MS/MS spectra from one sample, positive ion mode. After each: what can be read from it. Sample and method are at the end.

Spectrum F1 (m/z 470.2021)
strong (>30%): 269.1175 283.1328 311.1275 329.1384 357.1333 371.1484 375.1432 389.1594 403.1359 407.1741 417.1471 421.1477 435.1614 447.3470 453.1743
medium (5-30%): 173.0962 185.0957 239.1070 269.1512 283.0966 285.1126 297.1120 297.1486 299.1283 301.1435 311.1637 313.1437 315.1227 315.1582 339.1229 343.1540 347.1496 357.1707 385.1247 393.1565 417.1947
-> C22H32NO10+; most likely C22H28O10 as [M+NH4]+. No structure assigned. RT 5.7 min.
Peak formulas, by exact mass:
  173.0962 C12H13O+
  185.0957 C13H13O+
  239.1070 C16H15O2+
  297.1486 C19H21O3+
  301.1435 C18H21O4+
  311.1275 C19H19O4+
  311.1637 C20H23O3+
  313.1437 C19H21O4+
  315.1582 C19H23O4+
  329.1384 C19H21O5+
  339.1229 C20H19O5+
  343.1540 C20H23O5+
  347.1496 C19H23O6+
  357.1333 C20H21O6+
  357.1707 C21H25O5+
  371.1484 C21H23O6+ loss of CH9NO4
  375.1432 C20H23O7+ loss of C2H9NO3
  389.1594 C21H25O7+ loss of CH7NO3
  453.1743 C22H29O10+ loss of NH3

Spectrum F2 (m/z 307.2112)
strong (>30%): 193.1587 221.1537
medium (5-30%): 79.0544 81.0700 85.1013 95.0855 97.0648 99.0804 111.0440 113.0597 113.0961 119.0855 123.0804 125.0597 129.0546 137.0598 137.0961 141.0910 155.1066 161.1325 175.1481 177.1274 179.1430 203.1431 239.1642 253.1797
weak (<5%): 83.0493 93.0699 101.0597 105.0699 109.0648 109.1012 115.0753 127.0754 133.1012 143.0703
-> The ion is C15H31O6+. A better scan would help confirm this. RT 5.8 min.
Peak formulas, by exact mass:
  79.0544 C6H7+
  81.0700 C6H9+
  85.1013 C6H13+
  95.0855 C7H11+
  97.0648 C6H9O+
  99.0804 C6H11O+
  101.0597 C5H9O2+
  109.0648 C7H9O+
  109.1012 C8H13+
  111.0440 C6H7O2+
  113.0597 C6H9O2+
  113.0961 C7H13O+
  115.0753 C6H11O2+
  119.0855 C9H11+
  123.0804 C8H11O+
  125.0597 C7H9O2+
  129.0546 C6H9O3+
  133.1012 C10H13+
  137.0598 C8H9O2+
  137.0961 C9H13O+
  141.0910 C8H13O2+
  155.1066 C9H15O2+
  161.1325 C12H17+
  175.1481 C13H19+
  177.1274 C12H17O+
  179.1430 C12H19O+
  193.1587 C13H21O+
  203.1431 C14H19O+
  221.1537 C14H21O2+ loss of CH10O4
  239.1642 C14H23O3+ loss of CH8O3
  253.1797 C15H25O3+ loss of 3 H2O

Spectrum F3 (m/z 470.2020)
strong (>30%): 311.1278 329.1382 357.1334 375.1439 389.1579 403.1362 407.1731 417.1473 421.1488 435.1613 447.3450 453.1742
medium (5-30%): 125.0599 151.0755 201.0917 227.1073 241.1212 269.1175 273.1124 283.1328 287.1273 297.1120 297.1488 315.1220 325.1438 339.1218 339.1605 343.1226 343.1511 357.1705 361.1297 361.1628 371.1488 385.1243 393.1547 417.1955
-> C22H32NO10+; most likely C22H28O10 as [M+NH4]+. No structure assigned. RT 5.8 min.
Peak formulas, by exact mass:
  125.0599 C7H9O2+
  151.0755 C9H11O2+
  201.0917 C13H13O2+
  227.1073 C15H15O2+
  273.1124 C16H17O4+
  287.1273 C17H19O4+
  297.1488 C19H21O3+
  311.1278 C19H19O4+
  325.1438 C20H21O4+
  329.1382 C19H21O5+
  339.1218 C20H19O5+
  357.1334 C20H21O6+
  357.1705 C21H25O5+
  361.1297 C19H21O7+
  371.1488 C21H23O6+ loss of CH9NO4
  375.1439 C20H23O7+ loss of C2H9NO3
  393.1547 C20H25O8+ loss of C2H7NO2
  421.1488 C21H25O9+ loss of CH7NO
  453.1742 C22H29O10+ loss of NH3

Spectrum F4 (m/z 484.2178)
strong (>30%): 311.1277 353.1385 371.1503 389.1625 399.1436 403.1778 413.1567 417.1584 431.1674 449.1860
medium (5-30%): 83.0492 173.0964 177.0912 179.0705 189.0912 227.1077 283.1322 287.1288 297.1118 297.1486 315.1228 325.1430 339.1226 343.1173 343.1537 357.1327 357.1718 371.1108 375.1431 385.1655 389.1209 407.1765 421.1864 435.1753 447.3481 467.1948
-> C23H34NO10+; most likely C23H30O10 as [M+NH4]+. No structure assigned. RT 5.9 min.

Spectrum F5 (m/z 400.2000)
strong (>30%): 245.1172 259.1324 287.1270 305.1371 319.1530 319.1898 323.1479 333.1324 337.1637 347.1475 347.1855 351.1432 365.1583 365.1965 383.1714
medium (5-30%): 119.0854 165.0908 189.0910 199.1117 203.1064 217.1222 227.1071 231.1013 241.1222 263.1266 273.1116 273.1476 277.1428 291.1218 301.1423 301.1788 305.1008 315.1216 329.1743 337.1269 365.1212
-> Fragments with one fitting formula: 119.0854 C9H11+. RT 6.0 min.

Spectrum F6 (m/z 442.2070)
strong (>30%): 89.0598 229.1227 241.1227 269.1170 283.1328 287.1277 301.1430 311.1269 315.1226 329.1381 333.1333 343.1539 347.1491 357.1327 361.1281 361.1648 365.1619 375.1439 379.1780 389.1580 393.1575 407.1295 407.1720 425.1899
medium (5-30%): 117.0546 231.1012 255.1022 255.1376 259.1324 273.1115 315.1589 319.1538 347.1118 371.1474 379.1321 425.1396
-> C21H32NO9+; most likely C21H28O9 as [M+NH4]+. No structure assigned. RT 6.0 min.
Peak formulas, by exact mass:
  89.0598 C4H9O2+
  117.0546 C5H9O3+
  229.1227 C15H17O2+
  231.1012 C14H15O3+
  241.1227 C16H17O2+
  259.1324 C16H19O3+
  283.1328 C18H19O3+
  301.1430 C18H21O4+
  311.1269 C19H19O4+
  315.1226 C18H19O5+
  315.1589 C19H23O4+
  319.1538 C18H23O5+
  329.1381 C19H21O5+
  333.1333 C18H21O6+
  343.1539 C20H23O5+ loss of CH9NO4
  347.1118 C18H19O7+ loss of C3H13NO2
  347.1491 C19H23O6+ loss of C2H9NO3
  357.1327 C20H21O6+ loss of CH11NO3
  361.1281 C19H21O7+ loss of C2H11NO2
  361.1648 C20H25O6+ loss of CH7NO3
  375.1439 C20H23O7+ loss of CH9NO2

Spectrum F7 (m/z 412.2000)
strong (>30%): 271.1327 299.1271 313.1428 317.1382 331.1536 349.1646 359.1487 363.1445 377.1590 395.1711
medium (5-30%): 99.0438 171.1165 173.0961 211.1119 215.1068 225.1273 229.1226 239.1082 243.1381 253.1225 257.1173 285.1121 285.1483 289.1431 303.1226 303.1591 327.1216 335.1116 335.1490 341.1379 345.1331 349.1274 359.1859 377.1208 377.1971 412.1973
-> Fragments with one fitting formula: 171.1165 C13H15+, 99.0438 C5H7O2+. RT 6.1 min.

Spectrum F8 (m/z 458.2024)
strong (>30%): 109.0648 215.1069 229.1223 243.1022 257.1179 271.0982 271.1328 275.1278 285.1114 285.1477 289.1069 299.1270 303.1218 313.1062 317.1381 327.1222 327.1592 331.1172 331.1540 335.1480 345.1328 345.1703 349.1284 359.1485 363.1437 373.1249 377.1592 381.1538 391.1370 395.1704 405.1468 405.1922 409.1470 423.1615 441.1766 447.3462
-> C21H32NO10+; most likely C21H28O10 as [M+NH4]+. No structure assigned. RT 6.1 min.
Peak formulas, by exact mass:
  109.0648 C7H9O+
  215.1069 C14H15O2+
  229.1223 C15H17O2+
  243.1022 C15H15O3+
  275.1278 C16H19O4+
  285.1477 C18H21O3+
  299.1270 C18H19O4+
  313.1062 C18H17O5+
  317.1381 C18H21O5+
  327.1222 C19H19O5+
  327.1592 C20H23O4+
  331.1172 C18H19O6+
  331.1540 C19H23O5+
  335.1480 C18H23O6+
  345.1328 C19H21O6+
  345.1703 C20H25O5+
  349.1284 C18H21O7+
  359.1485 C20H23O6+ loss of CH9NO4
  363.1437 C19H23O7+ loss of C2H9NO3
  377.1592 C20H25O7+ loss of CH7NO3
  381.1538 C19H25O8+ loss of C2H7NO2
  395.1704 C20H27O8+ loss of CH5NO2
  441.1766 C21H29O10+ loss of NH3

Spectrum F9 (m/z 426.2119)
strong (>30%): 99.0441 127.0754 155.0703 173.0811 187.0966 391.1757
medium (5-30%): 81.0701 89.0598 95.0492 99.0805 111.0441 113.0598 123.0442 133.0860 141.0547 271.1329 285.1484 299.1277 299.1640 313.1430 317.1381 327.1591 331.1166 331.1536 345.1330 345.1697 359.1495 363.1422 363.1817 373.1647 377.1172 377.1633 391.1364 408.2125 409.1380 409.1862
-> C21H32NO8+; most likely C21H28O8 as [M+NH4]+. No structure assigned. A better scan would help confirm this. RT 6.2 min.
Peak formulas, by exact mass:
  81.0701 C6H9+
  89.0598 C4H9O2+
  95.0492 C6H7O+
  99.0441 C5H7O2+
  99.0805 C6H11O+
  111.0441 C6H7O2+
  113.0598 C6H9O2+
  123.0442 C7H7O2+
  127.0754 C7H11O2+
  133.0860 C6H13O3+
  141.0547 C7H9O3+
  155.0703 C8H11O3+
  173.0811 C8H13O4+
  187.0966 C9H15O4+
  285.1484 C18H21O3+
  299.1277 C18H19O4+
  299.1640 C19H23O3+
  313.1430 C19H21O4+
  317.1381 C18H21O5+
  327.1591 C20H23O4+ loss of CH9NO4
  331.1166 C18H19O6+ loss of C3H13NO2
  331.1536 C19H23O5+ loss of C2H9NO3
  345.1330 C19H21O6+ loss of C2H11NO2
  345.1697 C20H25O5+ loss of CH7NO3
  359.1495 C20H23O6+ loss of CH9NO2
  363.1817 C20H27O6+ loss of CH5NO2
  373.1647 C21H25O6+ loss of 2 H2O + NH3
  391.1757 C21H27O7+ loss of H2O + NH3
  409.1862 C21H29O8+ loss of NH3

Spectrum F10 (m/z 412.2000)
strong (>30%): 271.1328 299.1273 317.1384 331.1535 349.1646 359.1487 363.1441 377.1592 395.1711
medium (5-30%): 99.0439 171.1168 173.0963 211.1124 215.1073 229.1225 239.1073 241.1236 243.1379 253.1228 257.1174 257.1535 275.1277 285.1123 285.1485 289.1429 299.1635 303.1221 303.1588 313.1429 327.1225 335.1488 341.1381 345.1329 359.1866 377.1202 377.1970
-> Fragments with one fitting formula: 171.1168 C13H15+, 99.0439 C5H7O2+. RT 6.2 min.

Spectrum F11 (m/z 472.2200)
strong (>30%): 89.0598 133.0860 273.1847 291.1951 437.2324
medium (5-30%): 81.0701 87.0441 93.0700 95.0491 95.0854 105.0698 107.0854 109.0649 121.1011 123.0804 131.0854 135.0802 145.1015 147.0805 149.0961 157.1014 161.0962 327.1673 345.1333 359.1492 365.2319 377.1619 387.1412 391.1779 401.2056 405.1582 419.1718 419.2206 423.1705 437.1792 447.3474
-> Best ion formula, uncertain: C22H34NO10+. A better scan would help confirm this. RT 6.2 min.
Peak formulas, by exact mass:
  81.0701 C6H9+
  87.0441 C4H7O2+
  89.0598 C4H9O2+
  93.0700 C7H9+
  95.0491 C6H7O+
  95.0854 C7H11+
  105.0698 C8H9+
  107.0854 C8H11+
  109.0649 C7H9O+
  121.1011 C9H13+
  123.0804 C8H11O+
  131.0854 C10H11+
  133.0860 C6H13O3+
  135.0802 C9H11O+
  145.1015 C11H13+
  147.0805 C10H11O+
  149.0961 C10H13O+
  157.1014 C12H13+
  161.0962 C11H13O+
  273.1847 C18H25O2+
  291.1951 C18H27O3+
  327.1673 C16H25NO6+•
  345.1333 C19H21O6+
  359.1492 C20H23O6+
  365.2319 C21H33O5+
  401.2056 C19H31NO8+•
  419.1718 C22H27O8+ loss of 2 H2O + NH3
  437.1792 C22H29O9+ loss of H2O + NH3

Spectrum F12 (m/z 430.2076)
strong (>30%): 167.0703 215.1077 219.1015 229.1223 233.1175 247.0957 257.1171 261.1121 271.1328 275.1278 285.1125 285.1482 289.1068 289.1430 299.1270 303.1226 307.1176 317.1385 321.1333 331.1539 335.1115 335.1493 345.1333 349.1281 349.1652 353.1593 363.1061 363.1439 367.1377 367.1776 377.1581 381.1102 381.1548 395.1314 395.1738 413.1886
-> C20H32NO9+; most likely C20H28O9 as [M+NH4]+. No structure assigned. RT 6.3 min.
Peak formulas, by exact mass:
  167.0703 C9H11O3+
  215.1077 C14H15O2+
  219.1015 C13H15O3+
  229.1223 C15H17O2+
  233.1175 C14H17O3+
  271.1328 C17H19O3+
  285.1125 C17H17O4+
  285.1482 C18H21O3+
  289.1430 C17H21O4+
  299.1270 C18H19O4+
  303.1226 C17H19O5+
  317.1385 C18H21O5+
  321.1333 C17H21O6+
  331.1539 C19H23O5+ loss of CH9NO4
  335.1115 C17H19O7+ loss of C3H13NO2
  335.1493 C18H23O6+ loss of C2H9NO3
  345.1333 C19H21O6+ loss of CH11NO3
  349.1281 C18H21O7+ loss of C2H11NO2
  349.1652 C19H25O6+ loss of CH7NO3
  353.1593 C18H25O7+ loss of C2H7NO2
  363.1439 C19H23O7+ loss of CH9NO2
  367.1377 C18H23O8+ loss of C2H9NO
  377.1581 C20H25O7+ loss of 2 H2O + NH3
  381.1548 C19H25O8+ loss of CH7NO

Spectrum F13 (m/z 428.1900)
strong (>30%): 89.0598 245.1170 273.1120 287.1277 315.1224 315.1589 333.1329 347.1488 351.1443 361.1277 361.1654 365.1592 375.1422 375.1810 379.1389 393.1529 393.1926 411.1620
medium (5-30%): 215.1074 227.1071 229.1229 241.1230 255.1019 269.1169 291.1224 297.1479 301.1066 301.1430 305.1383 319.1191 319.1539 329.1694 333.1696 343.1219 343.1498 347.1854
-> C20H30NO9+; most likely C20H26O9 as [M+NH4]+. No structure assigned. RT 6.3 min.
Peak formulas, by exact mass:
  89.0598 C4H9O2+
  215.1074 C14H15O2+
  227.1071 C15H15O2+
  229.1229 C15H17O2+
  245.1170 C15H17O3+
  269.1169 C17H17O3+
  287.1277 C17H19O4+
  291.1224 C16H19O5+
  297.1479 C19H21O3+
  301.1066 C17H17O5+
  301.1430 C18H21O4+
  305.1383 C17H21O5+
  315.1224 C18H19O5+
  315.1589 C19H23O4+
  319.1539 C18H23O5+
  333.1329 C18H21O6+ loss of C2H9NO3
  333.1696 C19H25O5+ loss of CH5NO4
  347.1488 C19H23O6+ loss of CH7NO3
  351.1443 C18H23O7+ loss of C2H7NO2
  361.1277 C19H21O7+ loss of CH9NO2
  365.1592 C19H25O7+ loss of CH5NO2
  379.1389 C19H23O8+ loss of CH7NO

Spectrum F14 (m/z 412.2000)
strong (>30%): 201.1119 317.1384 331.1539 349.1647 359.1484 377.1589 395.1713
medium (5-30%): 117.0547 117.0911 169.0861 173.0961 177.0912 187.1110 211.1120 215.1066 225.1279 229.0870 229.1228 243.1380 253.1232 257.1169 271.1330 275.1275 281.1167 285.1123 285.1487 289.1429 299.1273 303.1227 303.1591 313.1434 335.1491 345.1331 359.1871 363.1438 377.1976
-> Fragments with one fitting formula: 117.0911 C6H13O2+, 117.0547 C5H9O3+. RT 6.3 min.

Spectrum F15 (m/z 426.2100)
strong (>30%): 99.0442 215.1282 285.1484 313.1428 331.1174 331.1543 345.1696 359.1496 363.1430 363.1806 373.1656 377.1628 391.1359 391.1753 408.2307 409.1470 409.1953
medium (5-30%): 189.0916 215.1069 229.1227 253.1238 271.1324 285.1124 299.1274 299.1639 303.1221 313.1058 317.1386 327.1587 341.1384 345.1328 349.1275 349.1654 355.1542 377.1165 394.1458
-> C21H32NO8+; most likely C21H28O8 as [M+NH4]+. No structure assigned. RT 6.3 min.
Peak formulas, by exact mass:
  99.0442 C5H7O2+
  189.0916 C12H13O2+
  215.1069 C14H15O2+
  215.1282 C11H19O4+
  229.1227 C15H17O2+
  285.1484 C18H21O3+
  299.1274 C18H19O4+
  299.1639 C19H23O3+
  313.1428 C19H21O4+
  317.1386 C18H21O5+
  327.1587 C20H23O4+ loss of CH9NO4
  331.1174 C18H19O6+ loss of C3H13NO2
  331.1543 C19H23O5+ loss of C2H9NO3
  341.1384 C20H21O5+ loss of CH11NO3
  345.1328 C19H21O6+ loss of C2H11NO2
  345.1696 C20H25O5+ loss of CH7NO3
  349.1275 C18H21O7+ loss of C3H11NO
  349.1654 C19H25O6+ loss of C2H7NO2
  355.1542 C21H23O5+ loss of H9NO3
  359.1496 C20H23O6+ loss of CH9NO2
  363.1430 C19H23O7+ loss of C2H9NO
  363.1806 C20H27O6+ loss of CH5NO2
  373.1656 C21H25O6+ loss of 2 H2O + NH3
  391.1753 C21H27O7+ loss of H2O + NH3

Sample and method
Source given for the study: environmental samples
Instrument: Q Exactive
Study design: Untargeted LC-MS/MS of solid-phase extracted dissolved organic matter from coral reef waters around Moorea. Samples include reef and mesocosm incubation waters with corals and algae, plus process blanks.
This injection: extract: solid-phase extraction (PPL); material: reef seawater dissolved organic matter (PPL extract); setting: coral reef, Moorea
Data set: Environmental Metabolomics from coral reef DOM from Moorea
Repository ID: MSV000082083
